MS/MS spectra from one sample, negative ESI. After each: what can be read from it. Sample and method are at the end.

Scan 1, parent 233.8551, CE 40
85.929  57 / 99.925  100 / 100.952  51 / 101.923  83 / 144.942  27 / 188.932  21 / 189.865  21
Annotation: Likely inorganic or metal-containing ion. The spectrum may be mixed. Retention time: 202 s.

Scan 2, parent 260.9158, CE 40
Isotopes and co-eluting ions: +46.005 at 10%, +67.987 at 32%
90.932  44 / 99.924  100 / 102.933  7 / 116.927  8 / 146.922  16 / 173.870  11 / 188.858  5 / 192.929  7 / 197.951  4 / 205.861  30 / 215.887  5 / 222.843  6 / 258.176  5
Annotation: Likely inorganic or metal-containing ion. Retention time: 205 s.

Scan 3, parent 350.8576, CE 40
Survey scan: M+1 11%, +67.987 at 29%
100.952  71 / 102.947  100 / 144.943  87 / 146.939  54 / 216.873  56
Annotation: Likely inorganic or metal-containing ion. Retention time: 205 s.

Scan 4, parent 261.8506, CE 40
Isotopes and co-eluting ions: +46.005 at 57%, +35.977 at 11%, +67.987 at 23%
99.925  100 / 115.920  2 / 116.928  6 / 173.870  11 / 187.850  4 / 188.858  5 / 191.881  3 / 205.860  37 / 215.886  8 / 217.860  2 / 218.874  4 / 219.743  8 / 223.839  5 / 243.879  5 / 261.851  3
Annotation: Likely inorganic or metal-containing ion. Retention time: 200 s.

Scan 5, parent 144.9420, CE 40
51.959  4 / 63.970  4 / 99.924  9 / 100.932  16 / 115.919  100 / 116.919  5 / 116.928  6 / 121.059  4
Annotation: Likely inorganic or metal-containing ion. The spectrum may be mixed. Retention time: 202 s.

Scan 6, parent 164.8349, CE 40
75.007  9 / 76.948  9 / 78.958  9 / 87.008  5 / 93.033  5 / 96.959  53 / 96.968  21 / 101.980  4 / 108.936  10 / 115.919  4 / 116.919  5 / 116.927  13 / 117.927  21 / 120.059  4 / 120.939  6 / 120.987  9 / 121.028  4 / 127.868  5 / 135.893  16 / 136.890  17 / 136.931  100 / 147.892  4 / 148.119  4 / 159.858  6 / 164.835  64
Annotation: Likely inorganic or metal-containing ion. The spectrum may be mixed. Retention time: 203 s.

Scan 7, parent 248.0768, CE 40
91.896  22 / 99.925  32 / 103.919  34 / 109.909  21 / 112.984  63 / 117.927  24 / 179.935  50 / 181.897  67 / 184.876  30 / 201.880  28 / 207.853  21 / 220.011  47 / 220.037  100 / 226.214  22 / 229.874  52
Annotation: Likely inorganic or metal-containing ion. The spectrum may be mixed. Retention time: 203 s.

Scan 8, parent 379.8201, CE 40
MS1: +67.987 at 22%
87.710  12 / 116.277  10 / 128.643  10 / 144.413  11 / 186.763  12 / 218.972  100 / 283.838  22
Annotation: Likely inorganic or metal-containing ion. This scan alone may not settle the call. Retention time: 201 s.

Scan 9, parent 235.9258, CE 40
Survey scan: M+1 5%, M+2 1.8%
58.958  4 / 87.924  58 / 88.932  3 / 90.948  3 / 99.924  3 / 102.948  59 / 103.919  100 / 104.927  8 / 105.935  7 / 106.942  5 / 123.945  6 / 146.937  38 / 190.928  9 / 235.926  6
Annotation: Likely inorganic or metal-containing ion. Retention time: 206 s.

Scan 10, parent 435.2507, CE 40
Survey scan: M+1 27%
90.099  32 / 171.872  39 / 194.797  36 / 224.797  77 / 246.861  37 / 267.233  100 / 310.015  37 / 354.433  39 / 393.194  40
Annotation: Best ion formula, uncertain: C21H40O7P-. Some main peaks are unassigned, so the spectrum may be mixed. Retention time: 205 s.

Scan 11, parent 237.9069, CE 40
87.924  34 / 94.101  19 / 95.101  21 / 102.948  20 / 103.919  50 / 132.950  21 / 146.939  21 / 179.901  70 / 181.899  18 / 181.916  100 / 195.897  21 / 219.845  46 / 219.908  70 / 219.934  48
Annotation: Likely inorganic or metal-containing ion. The spectrum may be mixed. Retention time: 203 s.

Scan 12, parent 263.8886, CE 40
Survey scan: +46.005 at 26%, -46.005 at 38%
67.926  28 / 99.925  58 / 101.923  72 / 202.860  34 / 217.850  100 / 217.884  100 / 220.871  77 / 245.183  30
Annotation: Likely inorganic or metal-containing ion. Retention time: 203 s.

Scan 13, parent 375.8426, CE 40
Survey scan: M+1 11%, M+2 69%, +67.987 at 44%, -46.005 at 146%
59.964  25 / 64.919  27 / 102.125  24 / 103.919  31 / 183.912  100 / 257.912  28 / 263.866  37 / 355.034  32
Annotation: Likely inorganic or metal-containing ion. Retention time: 207 s.

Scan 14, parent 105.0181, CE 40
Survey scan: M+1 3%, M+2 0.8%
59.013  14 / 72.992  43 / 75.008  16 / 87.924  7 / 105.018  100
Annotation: Best ion formula, uncertain: C3H5O4-. Retention time: 207 s.
Peaks:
- 105.018: precursor
- 75.008: C2H3O3- (loss of CH2O)
- 72.992: C2HO3- (loss of CH4O)
- 59.013: C2H3O2- (loss of CH2O2)

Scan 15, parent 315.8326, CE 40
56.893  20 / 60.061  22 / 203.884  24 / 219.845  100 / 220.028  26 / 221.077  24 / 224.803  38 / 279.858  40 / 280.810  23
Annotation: Likely inorganic or metal-containing ion. This scan alone may not settle the call. Retention time: 203 s.

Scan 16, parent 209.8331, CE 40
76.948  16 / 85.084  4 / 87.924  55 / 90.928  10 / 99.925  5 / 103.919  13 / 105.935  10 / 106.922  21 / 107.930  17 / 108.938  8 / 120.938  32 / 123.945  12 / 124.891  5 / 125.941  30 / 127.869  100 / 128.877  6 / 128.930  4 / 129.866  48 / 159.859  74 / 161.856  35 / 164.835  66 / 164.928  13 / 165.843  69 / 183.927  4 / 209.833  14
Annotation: Likely inorganic or metal-containing ion. Retention time: 206 s.

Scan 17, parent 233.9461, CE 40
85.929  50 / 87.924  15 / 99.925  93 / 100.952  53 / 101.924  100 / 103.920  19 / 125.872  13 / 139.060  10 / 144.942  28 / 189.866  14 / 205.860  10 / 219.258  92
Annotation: Likely inorganic or metal-containing ion. The spectrum may be mixed. Retention time: 201 s.

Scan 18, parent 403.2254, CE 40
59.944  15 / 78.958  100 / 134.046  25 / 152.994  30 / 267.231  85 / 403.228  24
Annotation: C20H36O6P-; most likely C20H37O6P as [M-H]-. No structure assigned. This scan alone may not settle the call. The spectrum may be mixed. Retention time: 202 s.
Ranked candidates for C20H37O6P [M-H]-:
- CCCCCCC1CC1CCCCCCCC(=O)OCC1COP(=O)(O)O1: 0.39
- not listed: 0.61
Peaks:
- 403.228: precursor
- 267.231: C17H31O2-
- 152.994: C3H6O5P-
- 78.958: O3P-

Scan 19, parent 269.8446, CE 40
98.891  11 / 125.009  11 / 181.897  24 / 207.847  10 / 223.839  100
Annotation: Likely inorganic or metal-containing ion. The spectrum may be mixed. Retention time: 207 s.

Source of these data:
Sample origin: Edwardsiella tarda
Instrument: Agilent 6470A
This injection: time: 5 h; treatment: exogenous L-arginine; material: Bacterial cells; strain: ATCC 15947; medium: M9 minimal medium; chromatography: Normal phase; Agilent ZORBAX Eclipse Plus C18 (100 x 2.1 mm, 3.5 µm)
Title: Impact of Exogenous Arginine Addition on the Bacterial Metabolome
